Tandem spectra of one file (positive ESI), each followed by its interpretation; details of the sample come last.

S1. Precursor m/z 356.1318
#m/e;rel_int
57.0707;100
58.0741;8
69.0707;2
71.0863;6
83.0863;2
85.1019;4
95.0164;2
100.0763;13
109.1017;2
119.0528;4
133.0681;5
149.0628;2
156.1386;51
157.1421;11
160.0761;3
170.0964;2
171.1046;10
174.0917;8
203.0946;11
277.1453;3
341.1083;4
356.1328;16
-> Formula candidates: C20H22NO3S+ 0.89. Top candidate: [M+H]+ of C20H21NO3S. Assuming C20H22NO3S+: assigned ions: 133.0681 C6H13OS+, 119.0528 C5H11OS+, 100.0763 C5H10NO+, 85.1019 C6H13+, 71.0863 C5H11+, 57.0707 C4H9+. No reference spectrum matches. It comes off at 2147 s.

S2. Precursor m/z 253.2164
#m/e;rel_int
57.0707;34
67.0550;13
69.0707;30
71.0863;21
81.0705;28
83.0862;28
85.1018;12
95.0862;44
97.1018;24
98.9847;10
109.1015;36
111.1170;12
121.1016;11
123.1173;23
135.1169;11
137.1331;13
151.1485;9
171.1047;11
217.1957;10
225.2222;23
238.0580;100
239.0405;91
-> Ion formula C16H29O2+; adduct and structure open. It comes off at 2148 s.
Annotated peaks: 225.2222 C15H29O+ (CO lost); 217.1957 C16H25+ (2 H2O lost); 151.1485 C11H19+; 137.1331 C10H17+; 135.1169 C10H15+; 123.1173 C9H15+; 121.1016 C9H13+; 111.1170 C8H15+; 109.1015 C8H13+; 97.1018 C7H13+; 95.0862 C7H11+; 85.1018 C6H13+; 83.0862 C6H11+; 81.0705 C6H9+; 71.0863 C5H11+; 69.0707 C5H9+; 67.0550 C5H7+; 57.0707 C4H9+

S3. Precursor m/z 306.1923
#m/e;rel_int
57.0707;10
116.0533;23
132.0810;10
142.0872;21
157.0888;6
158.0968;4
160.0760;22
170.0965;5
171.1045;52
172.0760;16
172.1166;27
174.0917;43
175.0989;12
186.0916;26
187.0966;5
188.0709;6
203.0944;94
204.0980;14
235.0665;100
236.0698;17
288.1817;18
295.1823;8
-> Losses from the precursor: H2O to 288.1817. Low-mass fragments fit 142.0872 C7H12NO2+, 57.0707 C4H9+. Formula: undetermined. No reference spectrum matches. It comes off at 2148 s.

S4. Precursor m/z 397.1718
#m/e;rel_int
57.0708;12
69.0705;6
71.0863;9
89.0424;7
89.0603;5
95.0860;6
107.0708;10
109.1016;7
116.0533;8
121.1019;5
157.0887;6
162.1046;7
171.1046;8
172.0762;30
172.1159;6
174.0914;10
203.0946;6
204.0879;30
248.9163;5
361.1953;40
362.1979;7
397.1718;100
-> Losses from the precursor: HCl to 361.1953. Low-mass fragments fit 121.1019 C9H13+, 109.1016 C8H13+, 107.0708 C4H11O3+, 95.0860 C7H11+, 89.0603 C4H9O2+, 71.0863 C5H11+, 69.0705 C5H9+, 57.0708 C4H9+. Formula: undetermined. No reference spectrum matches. It comes off at 2148 s.

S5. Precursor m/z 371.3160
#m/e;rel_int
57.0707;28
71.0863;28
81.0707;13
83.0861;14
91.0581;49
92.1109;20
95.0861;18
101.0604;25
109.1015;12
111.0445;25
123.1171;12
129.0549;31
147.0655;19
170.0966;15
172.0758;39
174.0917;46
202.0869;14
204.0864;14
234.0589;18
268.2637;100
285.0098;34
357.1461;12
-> Ion C22H43O4+, likely [M+H]+ of C22H42O4; structure open. Some main peaks are unassigned, so the spectrum may be mixed. It comes off at 2149 s.

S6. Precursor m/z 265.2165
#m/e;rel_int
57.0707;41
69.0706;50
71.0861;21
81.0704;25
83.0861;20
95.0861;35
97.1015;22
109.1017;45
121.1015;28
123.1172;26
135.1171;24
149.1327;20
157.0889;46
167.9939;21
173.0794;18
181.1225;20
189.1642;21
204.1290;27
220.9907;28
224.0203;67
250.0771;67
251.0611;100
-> Ion formula C17H29O2+; adduct and structure open. It comes off at 2149 s.
Annotated peaks: 189.1642 C14H21+ (C3H8O2 lost); 181.1225 C11H17O2+ (C6H12 lost); 149.1327 C11H17+; 135.1171 C10H15+; 123.1172 C9H15+; 121.1015 C9H13+; 109.1017 C8H13+; 97.1015 C7H13+; 95.0861 C7H11+; 83.0861 C6H11+; 81.0704 C6H9+; 71.0861 C5H11+; 69.0706 C5H9+; 57.0707 C4H9+

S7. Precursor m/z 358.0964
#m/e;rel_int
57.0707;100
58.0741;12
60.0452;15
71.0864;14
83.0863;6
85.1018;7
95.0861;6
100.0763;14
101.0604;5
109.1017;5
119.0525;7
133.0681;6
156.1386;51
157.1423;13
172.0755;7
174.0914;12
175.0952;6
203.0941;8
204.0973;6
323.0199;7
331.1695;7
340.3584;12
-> Low-mass fragments fit 109.1017 C8H13+, 101.0604 C5H9O2+, 100.0763 C5H10NO+, 95.0861 C7H11+, 85.1018 C6H13+, 83.0863 C6H11+, 71.0864 C5H11+, 60.0452 C2H6NO+, 57.0707 C4H9+. Formula candidates: C15H20NO7S+ 0.14. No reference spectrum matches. It comes off at 2149 s.

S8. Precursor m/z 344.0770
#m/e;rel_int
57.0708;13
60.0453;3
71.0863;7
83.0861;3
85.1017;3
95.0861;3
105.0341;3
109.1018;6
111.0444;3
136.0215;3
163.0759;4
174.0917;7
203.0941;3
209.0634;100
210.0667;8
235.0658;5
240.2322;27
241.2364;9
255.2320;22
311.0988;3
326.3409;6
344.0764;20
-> Low-mass fragments fit 109.1018 C8H13+, 71.0863 C5H11+, 57.0708 C4H9+. Formula: undetermined. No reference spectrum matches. It comes off at 2151 s.

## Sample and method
Source given for the study: environmental samples
This injection: method: amino acid targeted analysis; material: fracking fluid
Title: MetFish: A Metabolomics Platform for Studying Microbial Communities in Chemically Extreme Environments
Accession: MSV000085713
